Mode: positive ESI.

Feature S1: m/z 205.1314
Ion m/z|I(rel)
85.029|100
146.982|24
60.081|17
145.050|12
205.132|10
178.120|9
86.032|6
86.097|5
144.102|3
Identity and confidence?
Ion formula C10H18N2NaO+; adduct and structure open. Another ion of the same compound would help confirm this. Much of the strong signal is not assigned to this ion. Eluted at 0.3 min.

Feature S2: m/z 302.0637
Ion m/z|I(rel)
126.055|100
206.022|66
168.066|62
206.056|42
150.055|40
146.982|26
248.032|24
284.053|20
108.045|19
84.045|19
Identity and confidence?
Losses from the precursor: H2O to 284.053, 3 H2O to 248.032. [M+H]+ of C8H16NO9P; best candidate, uncertain: N-Acetyl-D-Glucosamine 6-Phosphate, CC(=O)NC1C(O)OC(COP(=O)(O)O)C(O)C1O. Eluted at 0.4 min.
Structure candidates for C8H16NO9P [M+H]+, most likely first: N-Acetyl-D-Glucosamine 6-Phosphate, CC(=O)NC1C(O)OC(COP(=O)(O)O)C(O)C1O: 0.56; CC(=O)NC(C=O)C(O)C(O)C(O)COP(=O)(O)O: 0.10; CC(=O)C1(O)OC(COP(=O)(O)O)C(O)C(O)C1N: 0.04; other: 0.30

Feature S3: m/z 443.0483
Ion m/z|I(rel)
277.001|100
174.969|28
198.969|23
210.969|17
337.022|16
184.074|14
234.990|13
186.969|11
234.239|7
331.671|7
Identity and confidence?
No confident formula. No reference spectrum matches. Eluted at 0.4 min.

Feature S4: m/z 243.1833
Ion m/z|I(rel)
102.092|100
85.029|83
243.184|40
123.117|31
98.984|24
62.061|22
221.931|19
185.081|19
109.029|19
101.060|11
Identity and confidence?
By mass alone: 123.117 C9H15+, 102.092 C5H12NO+, 62.061 C2H8NO+. No confident formula. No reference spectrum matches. Eluted at 0.5 min.

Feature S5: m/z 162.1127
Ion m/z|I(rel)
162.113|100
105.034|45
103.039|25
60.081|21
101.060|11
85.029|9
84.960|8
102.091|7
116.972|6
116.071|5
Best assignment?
Losses from the precursor: C2H6O to 116.071, C3H9N to 103.039, C2H4O2 to 102.091. Ion formula C7H16NO3+; adduct and structure open. Eluted at 0.6 min.

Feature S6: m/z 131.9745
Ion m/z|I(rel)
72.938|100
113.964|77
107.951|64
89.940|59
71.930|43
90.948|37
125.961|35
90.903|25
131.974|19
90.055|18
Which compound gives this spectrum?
Likely inorganic or metal-containing ion. Eluted at 0.7 min.

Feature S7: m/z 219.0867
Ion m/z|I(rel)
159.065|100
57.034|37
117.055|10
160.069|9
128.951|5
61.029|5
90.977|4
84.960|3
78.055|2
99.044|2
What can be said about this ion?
Losses from the precursor: C2H4O2 to 159.065, C6H10O5 to 57.034. Tentatively triacetin, CC(=O)OCC(COC(C)=O)OC(C)=O or a related isomer (C9H14O6, [M+H]+). Eluted at 0.9 min.
Structure candidates for C9H14O6 [M+H]+, most likely first: triacetin, CC(=O)OCC(COC(C)=O)OC(C)=O: 0.45; 1,1-diacetyloxypropan-2-yl acetate, CC(=O)OC(C)C(OC(C)=O)OC(C)=O: 0.06; [1-acetyloxy-3-(2-oxoethoxy)propyl] acetate, CC(=O)OC(CCOCC=O)OC(C)=O: 0.05; other: 0.44

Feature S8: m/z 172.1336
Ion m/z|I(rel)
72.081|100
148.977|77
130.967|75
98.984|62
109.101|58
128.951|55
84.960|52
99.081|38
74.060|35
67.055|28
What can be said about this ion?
Ion formula probably C9H18NO2+. Much of the strong signal is not assigned to this ion. Eluted at 0.9 min.

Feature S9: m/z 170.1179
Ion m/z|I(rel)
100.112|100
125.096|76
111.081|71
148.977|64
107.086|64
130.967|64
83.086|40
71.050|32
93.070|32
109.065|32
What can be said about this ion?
Losses from the precursor: CH3NO to 125.096. C9H16NO2+; most likely C9H15NO2 as [M+H]+. No structure assigned. Eluted at 2.4 min.

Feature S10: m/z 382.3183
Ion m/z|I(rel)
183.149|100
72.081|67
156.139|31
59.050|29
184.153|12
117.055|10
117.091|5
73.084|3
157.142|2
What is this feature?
By mass alone: 156.139 C9H18NO+, 72.081 C4H10N+, 59.050 C3H7O+. No confident formula. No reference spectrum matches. Eluted at 3.0 min.

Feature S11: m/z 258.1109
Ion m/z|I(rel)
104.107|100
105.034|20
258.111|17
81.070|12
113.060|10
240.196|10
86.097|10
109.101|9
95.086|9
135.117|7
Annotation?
Ion formula C8H21NO6P+; adduct and structure open. A better scan would help confirm this. Eluted at 3.4 min.

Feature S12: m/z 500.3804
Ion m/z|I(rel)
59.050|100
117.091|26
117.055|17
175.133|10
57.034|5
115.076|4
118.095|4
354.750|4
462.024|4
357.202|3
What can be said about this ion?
[M+NH4]+ of C24H50O9; best candidate, uncertain: PPG (8), CC(O)COC(C)COC(C)COC(C)COC(C)COC(C)COC(C)COC(C)CO. Eluted at 3.6 min.
Structure candidates for C24H50O9 [M+NH4]+, most likely first: PPG (8), CC(O)COC(C)COC(C)COC(C)COC(C)COC(C)COC(C)COC(C)CO: 0.69; CC(O)COC(C)COC(C)COC(C)COCC(C)OCC(C)OCC(C)OCC(C)O: 0.06; other: 0.25

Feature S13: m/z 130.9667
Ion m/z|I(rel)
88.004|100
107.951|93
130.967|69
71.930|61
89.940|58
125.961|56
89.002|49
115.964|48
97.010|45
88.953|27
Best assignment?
No confident formula. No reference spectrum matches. Eluted at 3.7 min.

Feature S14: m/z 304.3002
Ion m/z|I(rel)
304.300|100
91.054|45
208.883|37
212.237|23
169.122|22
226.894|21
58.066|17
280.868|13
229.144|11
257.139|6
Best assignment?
Ion formula C21H38N+; adduct and structure open. A better scan would help confirm this. Eluted at 4.1 min.

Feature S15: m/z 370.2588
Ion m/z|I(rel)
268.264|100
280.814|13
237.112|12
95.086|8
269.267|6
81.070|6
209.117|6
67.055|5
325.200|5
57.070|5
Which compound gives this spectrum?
Ion formula probably C20H36NO5+. This spectrum alone may not be enough to confirm it. Eluted at 4.3 min.

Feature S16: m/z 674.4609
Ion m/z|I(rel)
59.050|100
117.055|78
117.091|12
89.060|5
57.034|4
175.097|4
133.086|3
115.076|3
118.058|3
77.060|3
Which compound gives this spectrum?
Ion formula probably C39H64NO8+. This spectrum alone may not be enough to confirm it. Eluted at 4.3 min.
Structure candidates for C39H60O8 [M+NH4]+, most likely first: CC(C)(C)c1cc(CCC(=O)OCC(CO)(CO)COC(=O)CCc2cc(C(C)(C)C)c(O)c(C(C)(C)C)c2)cc(C(C)(C)C)c1O: 0.40; other: 0.60

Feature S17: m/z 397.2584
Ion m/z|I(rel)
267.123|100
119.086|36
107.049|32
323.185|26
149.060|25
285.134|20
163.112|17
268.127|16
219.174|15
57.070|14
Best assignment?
[M+H]+ of C22H36O6; best candidate, uncertain: CC(C)(C)c1cc(CCC(=O)OCC(CO)(CO)CO)cc(C(C)(C)C)c1O. Eluted at 4.4 min.
Structure candidates for C22H36O6 [M+H]+, most likely first: CC(C)(C)c1cc(CCC(=O)OCC(CO)(CO)CO)cc(C(C)(C)C)c1O: 0.66; CC(C)(C)c1cc(CCC(=O)C(O)C(CO)(CO)CO)cc(C(C)(C)C)c1O: 0.03; other: 0.31

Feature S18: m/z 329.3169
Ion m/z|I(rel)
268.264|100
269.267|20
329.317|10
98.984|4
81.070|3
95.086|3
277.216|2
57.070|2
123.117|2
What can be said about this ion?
[M+H]+ of C19H40N2O2; probably N,N-dimethyl-3-(tetradecanoylamino)propan-1-amine oxide, CCCCCCCCCCCCCC(=O)NCCC[N+](C)(C)[O-] or a near isomer. Class: Fatty Acyls. Eluted at 4.5 min.
Structure candidates for C19H40N2O2 [M+H]+, most likely first: N,N-dimethyl-3-(tetradecanoylamino)propan-1-amine oxide, CCCCCCCCCCCCCC(=O)NCCC[N+](C)(C)[O-]: 0.72; other: 0.28

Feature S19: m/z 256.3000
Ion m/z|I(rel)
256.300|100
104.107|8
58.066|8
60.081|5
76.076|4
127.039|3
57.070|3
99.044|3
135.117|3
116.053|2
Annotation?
Ion formula C17H38N+; adduct and structure open. Eluted at 4.9 min.

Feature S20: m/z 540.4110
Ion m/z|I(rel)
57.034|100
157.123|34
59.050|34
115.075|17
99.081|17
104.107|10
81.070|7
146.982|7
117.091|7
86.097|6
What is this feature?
C27H58NO9+; most likely C27H54O9 as [M+NH4]+. No structure assigned. Eluted at 4.9 min.
Structure candidates for C27H54O9 [M+NH4]+, most likely first: C=CCOCC(C)OCC(C)OCC(C)OCC(C)OCC(C)OCC(C)OCC(C)OCC(C)O (in silico): 0.19; C=CCOC(C)COC(C)COC(C)COC(C)COC(C)COC(C)COC(C)COC(C)CO (in silico): 0.03; other: 0.78

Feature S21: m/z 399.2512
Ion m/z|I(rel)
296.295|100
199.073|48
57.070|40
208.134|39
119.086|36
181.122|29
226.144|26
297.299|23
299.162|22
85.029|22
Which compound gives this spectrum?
Ion formula probably C18H40O7P+. Eluted at 4.9 min.

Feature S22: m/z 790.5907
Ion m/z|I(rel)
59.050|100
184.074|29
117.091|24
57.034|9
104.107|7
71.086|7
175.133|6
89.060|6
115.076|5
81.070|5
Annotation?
Likely CC(O)COC(C)COC(C)COC(C)COC(C)COC(C)COC(C)COC(C)COC(C)COC(C)COC(C)COC(C)COC(C)CO (C39H80O14, [M+NH4]+). Eluted at 5.0 min.
Structure candidates for C39H80O14 [M+NH4]+, most likely first: CC(O)COC(C)COC(C)COC(C)COC(C)COC(C)COC(C)COC(C)COC(C)COC(C)COC(C)COC(C)COC(C)CO: 0.75; other: 0.25

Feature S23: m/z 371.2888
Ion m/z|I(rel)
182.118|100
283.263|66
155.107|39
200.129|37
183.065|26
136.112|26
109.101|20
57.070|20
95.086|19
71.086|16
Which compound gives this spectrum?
By mass alone: 155.107 C9H15O2+, 136.112 C9H14N+, 109.101 C8H13+. No confident formula. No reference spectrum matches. Eluted at 5.1 min.

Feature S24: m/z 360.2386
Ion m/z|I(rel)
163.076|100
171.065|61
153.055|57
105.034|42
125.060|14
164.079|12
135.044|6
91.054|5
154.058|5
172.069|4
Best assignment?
C18H34NO6+; most likely C18H30O6 as [M+NH4]+. No structure assigned. Eluted at 5.1 min.

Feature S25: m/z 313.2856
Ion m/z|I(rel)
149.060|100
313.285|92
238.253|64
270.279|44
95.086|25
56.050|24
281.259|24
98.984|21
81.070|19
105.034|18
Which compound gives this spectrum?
Losses from the precursor: CH4O to 281.259, HNCO to 270.279, C2H5NO2 to 238.253. Ion formula probably C18H37N2O2+. Another ion of the same compound would help confirm this. Eluted at 5.1 min.

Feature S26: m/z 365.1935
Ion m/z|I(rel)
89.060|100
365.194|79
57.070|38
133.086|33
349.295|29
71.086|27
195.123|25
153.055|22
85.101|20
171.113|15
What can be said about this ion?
C18H30NaO6+; most likely C18H30O6 as [M+Na]+. No structure assigned. Another ion of the same compound would help confirm this. Eluted at 5.5 min.

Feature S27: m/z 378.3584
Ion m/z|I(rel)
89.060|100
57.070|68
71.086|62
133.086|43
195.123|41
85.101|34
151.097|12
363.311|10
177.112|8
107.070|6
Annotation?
Tentatively 2-[2-(2-pentadecoxyethoxy)ethoxy]ethanol, CCCCCCCCCCCCCCCOCCOCCOCCO or a related isomer (C21H44O4, [M+NH4]+). Class: Organooxygen compounds. Eluted at 5.7 min.
Structure candidates for C21H44O4 [M+NH4]+, most likely first: 2-[2-(2-pentadecoxyethoxy)ethoxy]ethanol, CCCCCCCCCCCCCCCOCCOCCOCCO: 0.50; other: 0.50

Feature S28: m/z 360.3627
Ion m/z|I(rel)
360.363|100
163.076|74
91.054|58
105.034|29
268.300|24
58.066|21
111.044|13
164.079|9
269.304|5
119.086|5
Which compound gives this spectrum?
[M]+ of C25H46N: Cetalkonium, CCCCCCCCCCCCCCCC[N+](C)(C)Cc1ccccc1, or an isomer much like it. Eluted at 5.8 min.

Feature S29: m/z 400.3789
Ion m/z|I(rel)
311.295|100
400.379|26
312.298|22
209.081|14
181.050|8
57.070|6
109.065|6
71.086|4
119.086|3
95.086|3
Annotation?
Tentatively 2-hydroxyethyl-dimethyl-(2-octadecanoyloxyethyl)azanium, CCCCCCCCCCCCCCCCCC(=O)OCC[N+](C)(C)CCO or a related isomer (C24H50NO3, [M]+). Eluted at 5.8 min.
Structure candidates for C24H50NO3 [M]+, most likely first: 2-hydroxyethyl-dimethyl-(2-octadecanoyloxyethyl)azanium, CCCCCCCCCCCCCCCCCC(=O)OCC[N+](C)(C)CCO: 0.54; other: 0.46

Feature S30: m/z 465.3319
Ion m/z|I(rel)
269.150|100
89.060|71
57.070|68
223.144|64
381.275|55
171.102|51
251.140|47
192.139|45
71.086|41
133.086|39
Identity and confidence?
By mass alone: 171.102 C9H15O3+, 89.060 C4H9O2+, 71.086 C5H11+. Often a marker: 89.060 (polyethylene glycol unit); isomers are possible. No confident formula. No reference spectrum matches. Eluted at 5.8 min.

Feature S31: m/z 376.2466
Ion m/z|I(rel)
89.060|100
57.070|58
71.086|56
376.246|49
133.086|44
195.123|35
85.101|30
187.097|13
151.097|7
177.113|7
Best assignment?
C20H35NNaO4+; most likely C20H35NO4 as [M+Na]+. No structure assigned. Eluted at 5.9 min.

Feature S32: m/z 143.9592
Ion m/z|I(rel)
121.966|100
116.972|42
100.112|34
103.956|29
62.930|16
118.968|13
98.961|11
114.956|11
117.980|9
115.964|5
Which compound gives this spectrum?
Likely inorganic or metal-containing ion. Eluted at 6.0 min.

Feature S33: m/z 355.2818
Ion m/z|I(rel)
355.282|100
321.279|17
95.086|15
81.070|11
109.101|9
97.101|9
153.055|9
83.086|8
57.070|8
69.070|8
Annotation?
C19H40NaO4+; most likely C19H40O4 as [M+Na]+. No structure assigned. Another ion of the same compound would help confirm this. Eluted at 6.2 min.

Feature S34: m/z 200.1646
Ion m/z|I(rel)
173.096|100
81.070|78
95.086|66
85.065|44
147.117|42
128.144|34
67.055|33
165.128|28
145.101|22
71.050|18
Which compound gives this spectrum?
Losses from the precursor: H2O + NH3 to 165.128. Ion formula C11H22NO2+; adduct and structure open. Eluted at 6.3 min.

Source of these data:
Organism or sample type: Mus musculus
Mass spectrometer: Q Exactive
Study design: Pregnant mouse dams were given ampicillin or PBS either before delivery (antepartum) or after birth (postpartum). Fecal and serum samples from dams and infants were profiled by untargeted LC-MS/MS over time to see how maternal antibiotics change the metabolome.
Method: C18 positive mode DDA Q Exactive
Dataset: Maternal Infant Mouse Antibiotics
Tags: antibiotics, milk
